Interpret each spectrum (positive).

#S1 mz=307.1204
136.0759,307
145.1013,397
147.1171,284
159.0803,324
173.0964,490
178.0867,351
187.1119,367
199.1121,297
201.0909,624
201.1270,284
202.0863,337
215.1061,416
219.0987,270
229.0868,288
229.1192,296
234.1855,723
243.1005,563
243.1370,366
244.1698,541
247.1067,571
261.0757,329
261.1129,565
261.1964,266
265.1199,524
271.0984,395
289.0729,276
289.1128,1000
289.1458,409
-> Low-mass fragments fit 147.1171 C11H15+, 145.1013 C11H13+. No confident formula. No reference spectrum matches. Observed at 3.2 min.

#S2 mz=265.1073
131.0858,273 <C10H11+>
135.0805,226 <C9H11O+>
145.0651,211 <C10H9O+>
145.1014,288 <C11H13+>
149.0963,253 <C10H13O+>
159.0806,336 <C11H11O+>
159.1168,258 <C12H15+>
161.0960,259 <C11H13O+>
163.0751,240 <C10H11O2+>
173.0598,259 <C11H9O2+>
173.0963,384 <C12H13O+>
177.0912,414 <C11H13O2+>
185.1077,1000
187.1117,272
189.0910,255 <C12H13O2+>
191.1070,264 <C12H15O2+>
201.0907,328 <C13H13O2+>
201.1273,296
205.0864,498 <C12H13O3+>
205.1223,268
219.0651,216 <C12H11O4+>
219.1008,455
219.1369,393
229.1218,247
247.0584,292
247.0974,541 <C14H15O4+>
247.1335,488
265.1088,579 <C14H17O5+ (precursor)>
-> The ion is C14H17O5+. A better scan would help confirm this. Estimated probability 0.95. Observed at 3.2 min.

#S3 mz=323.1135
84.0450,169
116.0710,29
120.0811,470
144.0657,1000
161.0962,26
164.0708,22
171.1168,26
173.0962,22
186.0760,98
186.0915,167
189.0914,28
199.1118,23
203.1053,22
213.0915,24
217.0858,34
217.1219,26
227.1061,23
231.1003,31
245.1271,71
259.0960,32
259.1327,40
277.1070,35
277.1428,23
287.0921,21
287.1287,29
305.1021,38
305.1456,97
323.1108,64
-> Low-mass fragments fit 144.0657 C6H10NO3+, 120.0811 C8H10N+, 84.0450 C4H6NO+. Often a marker: 120.0811 (phenylalanine immonium), 84.0450 (glutamate or glutamine fragment); isomers are possible. No confident formula. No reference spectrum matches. Observed at 3.2 min.

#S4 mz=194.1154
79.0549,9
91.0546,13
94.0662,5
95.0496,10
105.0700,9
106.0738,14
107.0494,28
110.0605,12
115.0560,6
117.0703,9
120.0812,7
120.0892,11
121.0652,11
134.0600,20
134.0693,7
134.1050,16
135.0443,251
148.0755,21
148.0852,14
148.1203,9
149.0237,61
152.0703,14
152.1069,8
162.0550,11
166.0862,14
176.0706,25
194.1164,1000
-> The ion is C9H17NNaO2+. Another ion of the same compound would help confirm this. Observed at 3.2 min.

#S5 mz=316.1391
147.0803,268 <C10H11O+>
161.0959,228 <C11H13O+>
165.0913,291 <C10H13O2+>
175.0759,249 <C11H11O2+>
175.1119,339 <C12H15O+>
177.0912,234 <C11H13O2+>
189.0914,264 <C12H13O2+>
189.1273,230 <C13H17O+>
191.1068,379 <C12H15O2+>
193.0861,336 <C11H13O3+>
193.1227,226 <C12H17O2+>
203.1069,369 <C13H15O2+>
207.1018,273 <C12H15O3+>
217.0871,264 <C13H13O3+>
217.1223,511
221.0813,316 <C12H13O4+>
221.1167,280 <C13H17O3+>
235.0969,588 <C13H15O4+>
235.1329,593
239.0917,373 <C12H15O5+>
245.1179,385
253.1072,493 <C13H17O5+>
263.0922,606 <C14H15O5+>
263.1283,1000
281.1027,877 <C14H17O6+>
281.1388,949
299.1129,613 <C14H19O7+>
299.1489,292
-> Ion C14H22NO7+, likely [M+NH4]+ of C14H18O7; structure open. Estimated probability 0.97. Observed at 3.3 min.

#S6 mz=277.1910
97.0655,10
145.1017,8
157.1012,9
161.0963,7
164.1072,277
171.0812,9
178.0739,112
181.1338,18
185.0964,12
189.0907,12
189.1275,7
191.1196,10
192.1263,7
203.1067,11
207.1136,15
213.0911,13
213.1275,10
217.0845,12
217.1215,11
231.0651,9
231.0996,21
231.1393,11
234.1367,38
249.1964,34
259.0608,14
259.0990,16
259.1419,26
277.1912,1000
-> Precursor loses CO to 249.1964. Tentative formulas, best first: C16H25N2O2+ (72% of fragment height). If right, neutral C16H24N2O2, [M+H]+. Under C16H25N2O2+: fragment formulas: 249.1964 C15H25N2O+, 207.1136 C11H15N2O2+, 189.0907 C12H13O2+, 185.0964 C13H13O+, 181.1338 C10H17N2O+, 164.1072 C10H14NO+. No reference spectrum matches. Observed at 3.3 min.

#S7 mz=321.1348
130.0654,356
157.0764,442
158.0605,393
159.0810,192 <C11H11O+>
161.0964,267 <C11H13O+>
164.0704,187
173.0962,303 <C12H13O+>
185.0964,158 <C13H13O+>
187.1122,277 <C13H15O+>
189.0905,181
197.0968,174 <C14H13O+>
201.0913,193 <C13H13O2+>
215.1069,385 <C14H15O2+>
229.0840,166
229.1217,259
243.0984,229
257.1172,344 <C16H17O3+>
261.0849,249
261.1136,177 <C15H17O4+>
275.0941,176 <C15H15O5+>
275.1296,322 <C16H19O4+>
285.1145,214 <C17H17O4+>
285.1496,174
303.0506,157
303.0912,343
303.1268,521
303.1642,213
321.1347,1000 <C17H21O6+ (precursor)>
-> Ion C17H21O6+, likely [M+H]+ of C17H20O6; structure open. A better scan would help confirm this. Estimated probability 0.79. Observed at 3.3 min.

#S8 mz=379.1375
135.0804,211 <C9H11O+>
161.0960,249 <C11H13O+>
173.0967,255 <C12H13O+>
175.0751,213 <C11H11O2+>
182.0443,211
182.0815,300
196.0607,522
199.1126,207 <C14H15O+>
213.0922,215 <C14H13O2+>
213.1271,215 <C15H17O+>
217.0851,220
227.1067,303 <C15H15O2+>
241.1221,321 <C16H17O2+>
269.1194,241 <C17H17O3+>
273.1134,239 <C16H17O4+>
287.1294,239 <C17H19O4+>
297.1134,269 <C18H17O4+>
297.1496,322
301.1101,209
315.1241,324 <C18H19O5+>
315.1603,222
333.1350,312 <C18H21O6+>
343.1203,224 <C19H19O6+>
343.1557,294
347.1213,315
361.1272,652
361.1704,357
379.1386,1000 <C19H23O8+ (precursor)>
-> The ion is C19H23O8+. Estimated probability 0.98. Observed at 3.4 min.

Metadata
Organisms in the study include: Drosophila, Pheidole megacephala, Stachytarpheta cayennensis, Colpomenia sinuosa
Acquired on: Q Exactive
Sample metadata: method: C18 reverse phase, positive mode, Q Exactive; material: seawater dissolved organic matter; latitude and longitude as deposited: 21.64 N, 158.06 W; extract: methanol (100%)
Project: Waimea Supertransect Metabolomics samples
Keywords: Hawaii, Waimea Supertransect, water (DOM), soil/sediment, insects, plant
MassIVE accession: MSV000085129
